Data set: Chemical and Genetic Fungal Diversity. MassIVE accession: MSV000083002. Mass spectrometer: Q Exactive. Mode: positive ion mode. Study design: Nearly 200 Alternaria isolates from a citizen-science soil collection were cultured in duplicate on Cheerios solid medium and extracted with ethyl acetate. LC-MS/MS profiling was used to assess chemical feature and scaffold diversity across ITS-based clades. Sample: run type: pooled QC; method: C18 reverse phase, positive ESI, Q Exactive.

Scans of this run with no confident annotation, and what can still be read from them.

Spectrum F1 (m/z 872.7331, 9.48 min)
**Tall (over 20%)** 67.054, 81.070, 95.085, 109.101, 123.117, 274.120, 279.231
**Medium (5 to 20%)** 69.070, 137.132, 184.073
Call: Fragments with one fitting formula: 123.117 C9H15+, 109.101 C8H13+, 95.085 C7H11+, 81.070 C6H9+, 67.054 C5H7+.

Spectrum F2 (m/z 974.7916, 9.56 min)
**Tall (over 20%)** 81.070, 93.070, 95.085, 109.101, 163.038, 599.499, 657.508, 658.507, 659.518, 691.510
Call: Fragments with one fitting formula: 109.101 C8H13+, 95.085 C7H11+, 93.070 C7H9+, 81.070 C6H9+.

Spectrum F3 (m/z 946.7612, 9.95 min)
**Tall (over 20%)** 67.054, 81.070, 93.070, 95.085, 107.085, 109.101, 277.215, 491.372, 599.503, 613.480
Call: Fragments with one fitting formula: 109.101 C8H13+, 95.085 C7H11+, 93.070 C7H9+, 81.070 C6H9+, 67.054 C5H7+.

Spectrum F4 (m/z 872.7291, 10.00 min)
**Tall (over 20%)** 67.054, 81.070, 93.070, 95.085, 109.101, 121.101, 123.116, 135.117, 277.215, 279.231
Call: Fragments with one fitting formula: 123.116 C9H15+, 109.101 C8H13+, 95.085 C7H11+, 81.070 C6H9+, 67.054 C5H7+.

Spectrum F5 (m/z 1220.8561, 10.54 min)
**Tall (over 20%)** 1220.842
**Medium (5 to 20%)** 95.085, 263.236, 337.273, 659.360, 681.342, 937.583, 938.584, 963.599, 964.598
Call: Ion formula probably C62H114N11O13+.

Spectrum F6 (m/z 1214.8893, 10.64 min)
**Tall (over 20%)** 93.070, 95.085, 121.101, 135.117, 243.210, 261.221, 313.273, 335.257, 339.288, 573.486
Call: Fragments with one fitting formula: 135.117 C10H15+, 121.101 C9H13+, 95.085 C7H11+, 93.070 C7H9+.

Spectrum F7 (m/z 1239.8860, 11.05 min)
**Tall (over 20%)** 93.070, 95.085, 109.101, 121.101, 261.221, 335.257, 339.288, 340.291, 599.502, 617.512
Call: Fragments with one fitting formula: 121.101 C9H13+, 109.101 C8H13+, 95.085 C7H11+, 93.070 C7H9+.

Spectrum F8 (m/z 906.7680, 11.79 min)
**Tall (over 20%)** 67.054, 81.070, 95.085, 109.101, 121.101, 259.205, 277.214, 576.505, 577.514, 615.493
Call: Ion formula probably C55H104NO8+.

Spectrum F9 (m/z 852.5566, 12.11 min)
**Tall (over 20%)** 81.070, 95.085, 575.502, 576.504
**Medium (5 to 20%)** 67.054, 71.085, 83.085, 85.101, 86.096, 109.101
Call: Ion formula probably C43H83NO13P+. Likely class: Glycerophospholipids.
